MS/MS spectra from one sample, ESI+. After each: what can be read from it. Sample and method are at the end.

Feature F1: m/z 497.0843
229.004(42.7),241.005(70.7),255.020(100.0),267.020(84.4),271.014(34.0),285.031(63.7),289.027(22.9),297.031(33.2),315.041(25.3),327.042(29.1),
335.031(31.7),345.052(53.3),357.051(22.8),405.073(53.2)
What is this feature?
Neutral losses: C6H10O5 to 335.031. No confident formula. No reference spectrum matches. Retention time: 17 s.

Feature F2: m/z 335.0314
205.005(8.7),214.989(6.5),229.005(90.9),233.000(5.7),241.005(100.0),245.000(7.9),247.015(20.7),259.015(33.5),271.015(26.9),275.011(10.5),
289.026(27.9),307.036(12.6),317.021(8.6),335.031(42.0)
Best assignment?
Neutral losses: CO to 307.036, CH2O2 to 289.026, C2H4O2 to 275.011, CH2O2 + H2O to 271.015. Formula candidates: C11H13Cl2N4O4+ (95% of fragment height); C12H12N2NaO6S+ (100% of fragment height). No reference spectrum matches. Retention time: 16 s.

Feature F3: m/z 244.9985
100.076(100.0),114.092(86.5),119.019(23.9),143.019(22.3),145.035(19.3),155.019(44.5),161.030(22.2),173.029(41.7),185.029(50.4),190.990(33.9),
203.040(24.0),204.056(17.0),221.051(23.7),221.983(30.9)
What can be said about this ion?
No confident formula. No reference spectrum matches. Retention time: 16 s.

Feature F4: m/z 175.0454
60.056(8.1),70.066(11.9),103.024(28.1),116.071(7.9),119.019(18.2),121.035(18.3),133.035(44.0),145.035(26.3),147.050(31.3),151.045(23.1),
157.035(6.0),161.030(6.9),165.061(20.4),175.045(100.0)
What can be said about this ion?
Neutral losses: H2O to 157.035, CO to 147.050, CH2O to 145.035, C2H2O to 133.035. No confident formula. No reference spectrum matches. Retention time: 19 s.

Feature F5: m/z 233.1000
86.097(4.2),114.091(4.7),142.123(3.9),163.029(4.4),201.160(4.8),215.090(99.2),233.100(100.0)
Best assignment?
Neutral losses: H2O to 215.090. Formula candidates: C14H17OS+ (26% of fragment height). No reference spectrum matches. Retention time: 27 s.

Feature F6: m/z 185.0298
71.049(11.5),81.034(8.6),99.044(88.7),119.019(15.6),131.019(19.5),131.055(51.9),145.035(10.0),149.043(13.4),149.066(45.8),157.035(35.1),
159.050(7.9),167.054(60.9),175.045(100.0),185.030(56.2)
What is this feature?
Neutral losses: CO to 157.035. No confident formula. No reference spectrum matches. Retention time: 24 s.

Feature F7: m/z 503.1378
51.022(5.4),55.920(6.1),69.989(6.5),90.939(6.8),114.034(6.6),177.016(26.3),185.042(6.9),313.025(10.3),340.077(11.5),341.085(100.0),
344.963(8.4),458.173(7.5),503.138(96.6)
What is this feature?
C19H28NaO14+; most likely C19H28O14 as [M+Na]+. No structure assigned. This scan alone may not settle the call. Retention time: 25 s.
Peak formulas, by exact mass: m/z 503.138 C19H28NaO14+ precursor | m/z 341.085 C13H18NaO9+ | m/z 340.077 C13H17NaO9+• | m/z 185.042 C6H10NaO5+ | m/z 177.016 C7H6NaO4+
Chance of each structure for C19H28O14 [M+Na]+: COc1cc(O)cc(OC2OC(CO)C(O)C(O)C2O)c1OC1OC(CO)C(O)C(O)C1O (in silico): 10% | COc1c(OC2OC(CO)C(O)C(O)C2O)ccc(OC2OC(CO)C(O)C(O)C2O)c1O (in silico): 4% | COc1cc(OC2OC(CO)C(O)C(O)C2O)cc(O)c1OC1OC(CO)C(O)C(O)C1O (in silico): 3% | other: 83%

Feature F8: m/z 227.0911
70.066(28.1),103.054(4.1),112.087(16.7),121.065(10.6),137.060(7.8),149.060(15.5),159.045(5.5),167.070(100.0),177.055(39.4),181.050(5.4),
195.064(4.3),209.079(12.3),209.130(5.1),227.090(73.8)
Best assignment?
Neutral losses: C2H4O2 to 167.070. Small ions: 137.060 C8H9O2+, 121.065 C8H9O+, 112.087 C5H10N3+, 70.066 C4H8N+. Often a marker: 70.066 (proline immonium); isomers are possible. No confident formula. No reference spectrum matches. Retention time: 27 s.

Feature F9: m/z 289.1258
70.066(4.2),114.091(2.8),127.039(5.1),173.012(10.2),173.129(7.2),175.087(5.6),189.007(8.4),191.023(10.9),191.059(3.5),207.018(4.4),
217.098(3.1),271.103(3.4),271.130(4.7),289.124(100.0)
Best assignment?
Small ions: 173.129 C8H17N2O2+, 114.091 C6H12NO+, 70.066 C4H8N+. Often a marker: 70.066 (proline immonium); isomers are possible. No confident formula. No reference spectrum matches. Retention time: 27 s.

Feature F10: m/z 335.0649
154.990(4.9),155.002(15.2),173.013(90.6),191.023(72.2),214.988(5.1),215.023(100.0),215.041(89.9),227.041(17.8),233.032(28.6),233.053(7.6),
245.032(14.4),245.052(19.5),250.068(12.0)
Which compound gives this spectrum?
Neutral losses: C6H10O5 to 173.013, C6H12O6 to 155.002. No confident formula. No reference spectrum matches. Retention time: 26 s.

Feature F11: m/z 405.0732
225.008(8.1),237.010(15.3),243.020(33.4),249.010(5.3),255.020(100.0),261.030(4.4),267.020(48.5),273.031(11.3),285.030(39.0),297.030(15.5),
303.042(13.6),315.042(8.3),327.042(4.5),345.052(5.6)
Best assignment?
Neutral losses: C5H8O4 to 273.031, C6H10O5 to 243.020. No confident formula. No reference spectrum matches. Retention time: 19 s.

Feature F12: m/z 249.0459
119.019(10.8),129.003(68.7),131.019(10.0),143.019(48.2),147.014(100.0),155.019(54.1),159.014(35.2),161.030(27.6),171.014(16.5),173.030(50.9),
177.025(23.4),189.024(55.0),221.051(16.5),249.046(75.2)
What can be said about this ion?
Neutral losses: CO to 221.051, C2H4O2 to 189.024. No confident formula. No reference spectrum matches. Retention time: 16 s.

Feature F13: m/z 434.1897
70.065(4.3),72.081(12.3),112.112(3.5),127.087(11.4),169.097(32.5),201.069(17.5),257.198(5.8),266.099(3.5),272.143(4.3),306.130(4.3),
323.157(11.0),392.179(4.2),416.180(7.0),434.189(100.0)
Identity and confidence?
C17H32N5O4S2+; most likely C17H31N5O4S2 as [M+H]+. No structure assigned. Retention time: 24 s.
Peak formulas, by exact mass: m/z 434.189 C17H32N5O4S2+ precursor | m/z 416.180 C17H30N5O3S2+ | m/z 392.179 C15H30N5O3S2+ | m/z 323.157 C12H27N4O2S2+ | m/z 306.130 C12H24N3O2S2+ | m/z 272.143 C12H22N3O2S+ | m/z 266.099 C9H20N3O2S2+ | m/z 257.198 C12H25N4O2+ | m/z 201.069 C8H13N2O2S+ | m/z 169.097 C8H13N2O2+ | m/z 127.087 C6H11N2O+ | m/z 112.112 C7H14N+ | m/z 72.081 C4H10N+ | m/z 70.065 C4H8N+

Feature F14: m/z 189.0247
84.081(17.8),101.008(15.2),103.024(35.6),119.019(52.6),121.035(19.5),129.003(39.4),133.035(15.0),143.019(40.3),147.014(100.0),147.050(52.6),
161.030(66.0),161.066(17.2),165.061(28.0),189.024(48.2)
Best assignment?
Neutral losses: CO to 161.030, C2H2O to 147.014, CH2O2 to 143.019, C2H4O2 to 129.003. No confident formula. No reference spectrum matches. Retention time: 21 s.

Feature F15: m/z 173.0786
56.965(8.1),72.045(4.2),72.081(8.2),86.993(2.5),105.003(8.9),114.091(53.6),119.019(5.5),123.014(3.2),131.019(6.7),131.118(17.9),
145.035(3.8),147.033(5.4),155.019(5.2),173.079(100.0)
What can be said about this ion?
Best ion formula, uncertain: C6H14NaO4+. This scan alone may not settle the call. Retention time: 23 s.

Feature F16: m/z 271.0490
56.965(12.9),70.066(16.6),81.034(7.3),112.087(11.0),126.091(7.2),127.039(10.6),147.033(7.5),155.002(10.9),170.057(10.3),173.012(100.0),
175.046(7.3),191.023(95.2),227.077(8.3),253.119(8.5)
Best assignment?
Reads as metal adduct ion. Retention time: 28 s.

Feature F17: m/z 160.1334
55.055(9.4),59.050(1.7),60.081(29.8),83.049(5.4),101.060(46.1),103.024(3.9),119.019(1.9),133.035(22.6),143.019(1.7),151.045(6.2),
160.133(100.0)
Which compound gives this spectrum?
Best ion formula, uncertain: C8H18NO2+. This spectrum alone may not be enough to confirm it. Retention time: 18 s.
Peak formulas, by exact mass: m/z 160.133 C8H18NO2+ precursor | m/z 101.060 C5H9O2+ | m/z 83.049 C5H7O+ | m/z 60.081 C3H10N+ | m/z 55.055 C4H7+

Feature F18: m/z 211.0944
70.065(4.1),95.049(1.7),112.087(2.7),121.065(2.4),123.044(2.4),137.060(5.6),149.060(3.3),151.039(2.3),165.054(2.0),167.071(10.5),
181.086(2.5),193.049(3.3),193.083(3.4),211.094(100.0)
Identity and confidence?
Neutral losses: H2O to 193.083. Small ions: 137.060 C8H9O2+, 123.044 C7H7O2+, 112.087 C5H10N3+, 70.065 C4H8N+. Often a marker: 70.065 (proline immonium); isomers are possible. No confident formula. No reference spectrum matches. Retention time: 29 s.

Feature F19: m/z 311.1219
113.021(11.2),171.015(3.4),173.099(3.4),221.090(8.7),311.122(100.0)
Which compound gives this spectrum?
Best ion formula, uncertain: C12H20N2NaO6+. Retention time: 24 s.
Peak formulas, by exact mass: m/z 311.122 C12H20N2NaO6+ precursor | m/z 221.090 C9H14N2NaO3+ | m/z 113.021 C3H6NaO3+

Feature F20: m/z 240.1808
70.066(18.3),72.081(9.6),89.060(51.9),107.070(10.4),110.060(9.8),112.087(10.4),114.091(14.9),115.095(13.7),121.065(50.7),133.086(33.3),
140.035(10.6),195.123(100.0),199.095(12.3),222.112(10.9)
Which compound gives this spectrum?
C10H26NO5+; most likely C10H22O5 as [M+NH4]+. No structure assigned. Likely class: Organooxygen compounds. This scan alone may not settle the call. Retention time: 29 s.
Peak formulas, by exact mass: m/z 195.123 C8H19O5+ | m/z 121.065 C8H9O+ | m/z 107.070 C4H11O3+ | m/z 89.060 C4H9O2+
Chance of each structure for C10H22O5 [M+NH4]+: 3,6,9,12-Tetraoxatetradecan-1-ol, CCOCCOCCOCCOCCO: 39% | other: 61%

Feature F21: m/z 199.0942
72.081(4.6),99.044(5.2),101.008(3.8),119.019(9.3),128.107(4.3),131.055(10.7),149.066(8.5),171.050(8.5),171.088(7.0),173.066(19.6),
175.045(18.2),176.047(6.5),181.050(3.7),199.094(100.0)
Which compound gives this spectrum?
Small ions: 171.088 C6H11N4O2+. No confident formula. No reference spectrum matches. Retention time: 25 s.

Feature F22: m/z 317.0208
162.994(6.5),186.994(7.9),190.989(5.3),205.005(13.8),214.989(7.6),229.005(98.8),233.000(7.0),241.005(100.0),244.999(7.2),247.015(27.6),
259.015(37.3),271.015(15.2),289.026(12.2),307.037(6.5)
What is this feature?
Reads as metal adduct ion. Retention time: 17 s.

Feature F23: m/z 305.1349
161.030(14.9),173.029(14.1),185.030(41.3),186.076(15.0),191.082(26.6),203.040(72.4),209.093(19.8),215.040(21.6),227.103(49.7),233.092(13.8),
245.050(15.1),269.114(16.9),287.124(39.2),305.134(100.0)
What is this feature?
Best ion formula, uncertain: C12H21N2O7+. This spectrum alone may not be enough to confirm it. Retention time: 21 s.
Peak formulas, by exact mass: m/z 305.134 C12H21N2O7+ precursor | m/z 287.124 C12H19N2O6+ | m/z 269.114 C12H17N2O5+ | m/z 233.092 C12H13N2O3+ | m/z 227.103 C10H15N2O4+ | m/z 209.093 C10H13N2O3+ | m/z 191.082 C10H11N2O2+ | m/z 186.076 C8H12NO4+

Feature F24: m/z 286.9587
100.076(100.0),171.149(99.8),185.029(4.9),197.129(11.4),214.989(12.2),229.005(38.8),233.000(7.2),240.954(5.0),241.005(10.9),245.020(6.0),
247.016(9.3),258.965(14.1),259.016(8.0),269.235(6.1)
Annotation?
Neutral losses: CO to 258.965. No confident formula. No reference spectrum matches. Retention time: 16 s.

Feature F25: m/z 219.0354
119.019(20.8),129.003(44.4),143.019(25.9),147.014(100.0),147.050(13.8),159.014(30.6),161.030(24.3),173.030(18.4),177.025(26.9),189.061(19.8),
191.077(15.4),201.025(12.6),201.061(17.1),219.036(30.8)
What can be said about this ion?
Neutral losses: H2O to 201.025, C2H2O to 177.025, CH2O2 to 173.030, C2H4O2 to 159.014. No confident formula. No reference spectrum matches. Retention time: 21 s.

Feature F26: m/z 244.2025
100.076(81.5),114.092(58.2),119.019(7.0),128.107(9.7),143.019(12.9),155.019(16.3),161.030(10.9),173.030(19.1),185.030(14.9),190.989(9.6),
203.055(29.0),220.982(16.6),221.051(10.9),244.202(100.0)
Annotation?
Best ion formula, uncertain: C12H26N3O2+. Retention time: 20 s.
Peak formulas, by exact mass: m/z 244.202 C12H26N3O2+ precursor | m/z 128.107 C7H14NO+ | m/z 114.092 C6H12NO+ | m/z 100.076 C5H10NO+

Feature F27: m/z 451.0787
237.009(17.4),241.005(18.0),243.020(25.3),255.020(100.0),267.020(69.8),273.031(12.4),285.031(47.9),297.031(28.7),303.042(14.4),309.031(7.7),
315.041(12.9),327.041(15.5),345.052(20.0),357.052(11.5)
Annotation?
Formula candidates: C17H20N2NaO9S+ (100% of fragment height). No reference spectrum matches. Retention time: 17 s.

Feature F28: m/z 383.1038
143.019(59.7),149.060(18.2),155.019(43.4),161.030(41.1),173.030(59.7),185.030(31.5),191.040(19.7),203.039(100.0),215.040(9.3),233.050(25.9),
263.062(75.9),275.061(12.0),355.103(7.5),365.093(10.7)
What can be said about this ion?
Neutral losses: H2O to 365.093, C6H12O6 to 203.039. No confident formula. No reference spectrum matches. Retention time: 19 s.

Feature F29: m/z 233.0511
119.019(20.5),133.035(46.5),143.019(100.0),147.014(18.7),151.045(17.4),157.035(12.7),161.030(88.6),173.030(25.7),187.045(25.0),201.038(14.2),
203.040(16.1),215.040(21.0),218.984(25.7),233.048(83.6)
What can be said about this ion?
Neutral losses: H2O to 215.040, CH2O to 203.040, CH2O2 to 187.045, C2H4O2 to 173.030. No confident formula. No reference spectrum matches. Retention time: 20 s.

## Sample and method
Sample origin: Homo sapiens
Instrument: Q Exactive
Clinical group: Staphylococcus aureus device infection
Material: feces swab
Treatment: bacteriophage therapy with antibiotics
Method: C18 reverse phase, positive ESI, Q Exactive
Extract: ethanol-water (9:1)
Time: day 2
Project: Bacteriophage
